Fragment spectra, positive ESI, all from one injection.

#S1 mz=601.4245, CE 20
119.086 : 352 C9H11+;
121.101 : 190 C9H13+;
133.099 : 237 C10H13+;
135.110 : 132;
143.084 : 202;
145.100 : 194 C11H13+;
159.116 : 275 C12H15+;
161.136 : 150;
163.112 : 128 C11H15O+;
165.084 : 227;
165.093 : 257 C10H13O2+;
171.108 : 129;
173.136 : 127;
183.115 : 124 C14H15+;
197.132 : 184 C15H17+;
203.141 : 155 C14H19O+;
221.151 : 1000;
601.426 : 302 C40H57O4+ (precursor)
ID: Ion formula probably C40H57O4+. Eluted at 3.1 min.
Chance of each structure for C40H56O4 [M+H]+: violaxanthin, CC(C=CC=C(C)C=CC12OC1(C)CC(O)CC2(C)C)=CC=CC=C(C)C=CC=C(C)C=CC12OC1(C)CC(O)CC2(C)C: 0.25; Nostoxanthin, CC(C=CC=C(C)C=CC1=C(C)CC(O)C(O)C1(C)C)=CC=CC=C(C)C=CC=C(C)C=CC1=C(C)CC(O)C(O)C1(C)C: 0.05; none of these: 0.70

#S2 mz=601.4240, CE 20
119.088 : 286;
133.100 : 202 C10H13+;
137.095 : 134 C9H13O+;
145.101 : 323 C11H13+;
157.100 : 254 C12H13+;
159.115 : 142 C12H15+;
165.086 : 196;
165.094 : 222;
171.118 : 130 C13H15+;
173.129 : 134;
185.132 : 207 C14H17+;
203.145 : 162 C14H19O+;
208.140 : 136;
221.154 : 1000 C14H21O2+;
222.160 : 143;
491.351 : 177 C33H47O3+;
583.394 : 172;
601.421 : 178 C40H57O4+ (precursor)
ID: The ion is C40H57O4+. Class: Prenol lipids. This scan alone may not settle the call. Eluted at 3.1 min.

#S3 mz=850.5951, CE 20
184.073 : 1000 C5H15NO4P+;
185.079 : 42;
850.599 : 315 C48H85NO9P+ (precursor)
ID: C48H85NO9P+; most likely C48H84NO9P as [M+H]+. No structure assigned. Class: Glycerophospholipids. Eluted at 3.0 min.

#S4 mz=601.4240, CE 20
107.086 : 151 C8H11+;
119.086 : 176 C9H11+;
133.101 : 277 C10H13+;
135.119 : 158 C10H15+;
157.099 : 146;
159.115 : 226;
165.091 : 816 C10H13O2+;
173.133 : 149 C13H17+;
181.121 : 244 C11H17O2+;
197.129 : 185;
203.145 : 202 C14H19O+;
209.145 : 141;
221.153 : 1000 C14H21O2+;
222.156 : 126;
223.156 : 134;
522.347 : 149;
583.418 : 146 C40H55O3+ loss of H2O;
601.419 : 131 C40H57O4+ (precursor)
ID: The ion is C40H57O4+. Class: Prenol lipids. This scan alone may not settle the call. Eluted at 3.1 min.

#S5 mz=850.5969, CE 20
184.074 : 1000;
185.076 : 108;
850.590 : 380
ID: C48H85NO9P+; most likely C48H84NO9P as [M+H]+. No structure assigned. Class: Glycerophospholipids. Eluted at 3.1 min.

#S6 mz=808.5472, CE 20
107.076 : 52;
175.141 : 52;
175.151 : 54;
177.163 : 36;
213.150 : 35;
230.024 : 36;
289.223 : 68;
331.263 : 306 C22H35O2+;
332.267 : 34;
347.248 : 42;
387.277 : 146;
387.292 : 422;
388.290 : 192;
667.499 : 182;
667.533 : 1000 C43H71O5+;
668.531 : 483;
669.540 : 90;
808.549 : 268 C45H79NO9P+ (precursor)
ID: Probably PE 40:6;O, C45H78NO9P, as [M+H]+. Eluted at 3.1 min.

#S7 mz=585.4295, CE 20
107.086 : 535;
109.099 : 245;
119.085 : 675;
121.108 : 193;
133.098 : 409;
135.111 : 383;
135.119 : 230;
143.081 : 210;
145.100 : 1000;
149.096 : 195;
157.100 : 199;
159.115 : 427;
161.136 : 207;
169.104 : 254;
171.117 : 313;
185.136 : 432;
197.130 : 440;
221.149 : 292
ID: The ion is C40H57O3+. Some main peaks are unassigned, so the spectrum may be mixed. Eluted at 3.0 min.

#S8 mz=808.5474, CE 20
133.098 : 53;
175.152 : 128;
289.211 : 50;
331.263 : 166 C22H35O2+;
332.270 : 111;
369.274 : 88;
374.309 : 66 C24H40NO2+;
387.287 : 681 C25H39O3+;
388.286 : 165 C24H38NO3+;
389.282 : 51;
667.489 : 109;
667.533 : 1000 C43H71O5+;
667.578 : 73;
667.694 : 65;
668.536 : 551 C39H75NO5P+;
669.529 : 121;
765.497 : 56;
808.550 : 418 C45H79NO9P+ (precursor)
ID: Probably PE 40:6;O, C45H78NO9P, as [M+H]+. Eluted at 3.1 min.

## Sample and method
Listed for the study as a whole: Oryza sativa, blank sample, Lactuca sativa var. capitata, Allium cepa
Acquired on: Waters Xevo G2 Q-Tof
Sample: growth med: soil (Bonsol II, promix and vermiculite); cultivar: Early income; tissue: leaf, stem; organism: Lactuca sativa var. capitata
Project: Food lipidomics for 155 agricultural plant products
Repository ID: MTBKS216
